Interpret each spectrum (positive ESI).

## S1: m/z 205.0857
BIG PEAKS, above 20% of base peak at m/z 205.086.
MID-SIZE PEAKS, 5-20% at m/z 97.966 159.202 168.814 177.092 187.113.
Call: Ion formula probably C12H13O3+. This scan alone may not settle the call. Observed at 23.4 min.

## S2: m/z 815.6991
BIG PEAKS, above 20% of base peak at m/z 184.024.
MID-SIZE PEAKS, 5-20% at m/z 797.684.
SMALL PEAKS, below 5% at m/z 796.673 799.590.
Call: Ion formula probably C47H96N2O6P+. Observed at 23.4 min.

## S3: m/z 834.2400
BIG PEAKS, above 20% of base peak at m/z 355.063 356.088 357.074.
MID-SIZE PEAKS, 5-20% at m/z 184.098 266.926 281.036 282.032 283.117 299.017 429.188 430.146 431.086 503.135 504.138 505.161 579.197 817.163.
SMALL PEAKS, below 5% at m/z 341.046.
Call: Reads as siloxane background ion. This scan alone may not settle the call. Observed at 23.5 min.

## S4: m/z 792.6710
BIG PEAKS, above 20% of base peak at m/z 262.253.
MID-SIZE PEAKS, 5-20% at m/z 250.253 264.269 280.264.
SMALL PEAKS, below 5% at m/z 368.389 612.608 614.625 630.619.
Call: Tentatively the lipid HexCer 42:2;O2 (C48H91NO8, [M+H-H2O]+). Observed at 23.5 min.
Peak assignments: m/z 250.253 C17H32N+ | m/z 262.253 C18H32N+ | m/z 264.269 C18H34N+ | m/z 280.264 C18H34NO+ | m/z 614.625 C42H80NO+ | m/z 630.619 C42H80NO2+

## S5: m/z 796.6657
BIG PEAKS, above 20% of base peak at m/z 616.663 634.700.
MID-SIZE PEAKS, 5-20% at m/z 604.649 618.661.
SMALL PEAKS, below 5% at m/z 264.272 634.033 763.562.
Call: Ion formula C47H90NO8+; adduct and structure open. This scan alone may not settle the call. Observed at 23.7 min.

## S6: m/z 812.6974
BIG PEAKS, above 20% of base peak at m/z 184.073 284.295 632.634.
MID-SIZE PEAKS, 5-20% at m/z 266.284 302.303 614.624 794.678 812.705.
SMALL PEAKS, below 5% at m/z 93.980 108.130 135.129 266.788 451.364 467.871 492.950 564.676 599.092 692.247.
Call: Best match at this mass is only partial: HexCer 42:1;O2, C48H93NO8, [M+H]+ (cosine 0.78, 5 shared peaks). No confident formula. Losses from the precursor: C6H12O6 to 632.634. Observed at 23.7 min.

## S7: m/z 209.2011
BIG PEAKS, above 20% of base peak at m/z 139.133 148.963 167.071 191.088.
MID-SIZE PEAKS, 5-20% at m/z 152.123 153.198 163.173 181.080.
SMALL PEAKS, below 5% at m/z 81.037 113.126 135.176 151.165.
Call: Ion formula probably C13H25N2+. This scan alone may not settle the call. Much of the strong signal is not assigned to this ion. Observed at 23.8 min.

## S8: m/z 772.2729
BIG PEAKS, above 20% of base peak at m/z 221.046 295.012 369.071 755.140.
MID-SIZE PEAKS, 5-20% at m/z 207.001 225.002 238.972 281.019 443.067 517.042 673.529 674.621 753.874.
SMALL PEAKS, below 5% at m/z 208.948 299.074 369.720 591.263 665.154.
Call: Reads as siloxane background ion. This scan alone may not settle the call. Observed at 23.8 min.

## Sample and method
Acquired on: LTQ Velos ETD
Method: LC-MS/MS lipidomics, positive mode
Run type: pooled QC
Study: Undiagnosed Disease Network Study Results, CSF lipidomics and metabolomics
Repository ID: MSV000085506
